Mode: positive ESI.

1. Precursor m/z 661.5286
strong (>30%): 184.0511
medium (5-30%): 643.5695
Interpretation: Formula candidates: C36H74N2O6P+ (55% of fragment height). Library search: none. tR 2526 s.

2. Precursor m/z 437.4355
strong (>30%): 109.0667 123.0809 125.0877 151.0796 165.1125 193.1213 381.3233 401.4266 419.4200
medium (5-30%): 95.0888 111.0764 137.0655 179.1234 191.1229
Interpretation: Composition C29H57O2+; not identified further. This scan alone may not settle the call. Much of the strong signal is not assigned to this ion. tR 2518 s.

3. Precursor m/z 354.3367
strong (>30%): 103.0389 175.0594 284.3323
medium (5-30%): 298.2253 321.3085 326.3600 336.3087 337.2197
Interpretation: Composition C22H44NO2+; not identified further. Much of the strong signal is not assigned to this ion. tR 2521 s.

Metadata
Source: Homo sapiens
Mass spectrometer: LTQ Orbitrap Velos
Study design: Primary human airway epithelial cells were infected with icMERS-CoV or mock-infected and collected over a time course (0 to 48 h) for lipidomics. The design allows comparison of infected versus mock cells at matched time points.
Material: primary human airway epithelial cells
Method: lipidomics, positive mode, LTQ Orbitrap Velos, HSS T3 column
Time: 36 h
Extract: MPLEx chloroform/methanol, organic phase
Treatment: mock infection
Title: Primary human airway epithelial cells lipidome response to an icMERS coronavirus
Keywords: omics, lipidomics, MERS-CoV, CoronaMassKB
